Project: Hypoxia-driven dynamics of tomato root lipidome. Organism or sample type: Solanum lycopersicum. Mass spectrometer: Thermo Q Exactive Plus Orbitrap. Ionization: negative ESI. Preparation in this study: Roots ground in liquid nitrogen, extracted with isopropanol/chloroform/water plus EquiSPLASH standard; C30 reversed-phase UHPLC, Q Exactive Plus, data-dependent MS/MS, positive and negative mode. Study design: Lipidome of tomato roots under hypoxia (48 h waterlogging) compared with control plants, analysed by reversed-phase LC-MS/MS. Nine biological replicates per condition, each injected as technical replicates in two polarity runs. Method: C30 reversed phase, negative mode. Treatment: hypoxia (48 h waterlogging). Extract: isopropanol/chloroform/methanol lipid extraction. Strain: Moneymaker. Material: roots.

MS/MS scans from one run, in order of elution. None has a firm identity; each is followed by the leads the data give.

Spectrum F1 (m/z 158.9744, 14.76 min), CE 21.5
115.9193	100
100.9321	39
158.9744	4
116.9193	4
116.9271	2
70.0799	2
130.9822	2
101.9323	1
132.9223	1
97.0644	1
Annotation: Reads as inorganic or metal-containing ion.

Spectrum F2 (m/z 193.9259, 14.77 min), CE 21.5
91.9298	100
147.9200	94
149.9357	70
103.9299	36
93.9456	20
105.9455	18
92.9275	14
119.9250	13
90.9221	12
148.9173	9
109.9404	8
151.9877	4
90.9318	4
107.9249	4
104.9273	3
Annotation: Reads as inorganic or metal-containing ion.

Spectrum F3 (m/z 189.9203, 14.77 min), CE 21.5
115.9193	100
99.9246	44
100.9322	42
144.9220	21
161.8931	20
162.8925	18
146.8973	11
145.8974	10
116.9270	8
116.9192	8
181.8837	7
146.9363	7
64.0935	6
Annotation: Reads as inorganic or metal-containing ion.

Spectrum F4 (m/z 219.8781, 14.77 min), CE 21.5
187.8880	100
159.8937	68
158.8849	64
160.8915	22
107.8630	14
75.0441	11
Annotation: Reads as inorganic or metal-containing ion.

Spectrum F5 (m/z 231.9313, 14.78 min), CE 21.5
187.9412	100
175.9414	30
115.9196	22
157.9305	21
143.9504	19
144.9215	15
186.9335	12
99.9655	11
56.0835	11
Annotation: Reads as inorganic or metal-containing ion.

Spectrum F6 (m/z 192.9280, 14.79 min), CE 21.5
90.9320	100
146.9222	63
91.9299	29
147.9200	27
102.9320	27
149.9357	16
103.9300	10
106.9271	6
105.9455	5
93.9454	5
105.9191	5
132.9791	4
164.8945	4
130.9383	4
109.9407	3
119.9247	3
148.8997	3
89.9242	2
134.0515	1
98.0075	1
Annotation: Reads as inorganic or metal-containing ion.

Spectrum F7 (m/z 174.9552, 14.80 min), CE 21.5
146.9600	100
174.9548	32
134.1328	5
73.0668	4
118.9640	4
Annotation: Reads as inorganic or metal-containing ion.

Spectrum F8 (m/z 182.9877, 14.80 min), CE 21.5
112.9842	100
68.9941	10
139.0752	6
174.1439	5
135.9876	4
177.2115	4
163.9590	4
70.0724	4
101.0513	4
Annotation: Reads as inorganic or metal-containing ion. This scan alone may not settle the call.

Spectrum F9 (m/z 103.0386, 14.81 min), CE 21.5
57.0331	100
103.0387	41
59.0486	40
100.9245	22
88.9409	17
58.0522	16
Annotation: Precursor loses CO2 to 59.0486, CH2O2 to 57.0331.

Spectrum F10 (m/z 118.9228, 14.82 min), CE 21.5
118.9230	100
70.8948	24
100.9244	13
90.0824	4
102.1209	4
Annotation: Reads as inorganic or metal-containing ion. The spectrum may be mixed.

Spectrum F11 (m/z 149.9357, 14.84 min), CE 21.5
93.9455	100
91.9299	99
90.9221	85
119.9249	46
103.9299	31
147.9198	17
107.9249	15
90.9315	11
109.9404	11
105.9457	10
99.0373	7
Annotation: Reads as inorganic or metal-containing ion.

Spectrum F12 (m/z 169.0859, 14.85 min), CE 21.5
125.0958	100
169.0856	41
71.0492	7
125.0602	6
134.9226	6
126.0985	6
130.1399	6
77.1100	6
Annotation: Precursor loses CO2 to 125.0958.

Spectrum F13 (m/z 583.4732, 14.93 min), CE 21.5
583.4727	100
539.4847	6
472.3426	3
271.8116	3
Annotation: Tentative composition C38H63O4-.

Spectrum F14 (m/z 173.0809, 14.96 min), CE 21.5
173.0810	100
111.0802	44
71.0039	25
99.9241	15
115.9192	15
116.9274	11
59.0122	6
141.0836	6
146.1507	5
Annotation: Reads as inorganic or metal-containing ion. This scan alone may not settle the call.

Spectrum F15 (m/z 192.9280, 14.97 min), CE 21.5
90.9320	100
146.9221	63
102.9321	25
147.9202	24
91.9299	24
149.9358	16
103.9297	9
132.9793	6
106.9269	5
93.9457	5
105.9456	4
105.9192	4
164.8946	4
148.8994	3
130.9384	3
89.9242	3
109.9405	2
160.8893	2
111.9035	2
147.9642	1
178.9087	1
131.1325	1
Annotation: Reads as inorganic or metal-containing ion.

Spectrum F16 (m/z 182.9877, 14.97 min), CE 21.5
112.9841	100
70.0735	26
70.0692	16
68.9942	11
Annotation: Reads as inorganic or metal-containing ion. This scan alone may not settle the call.
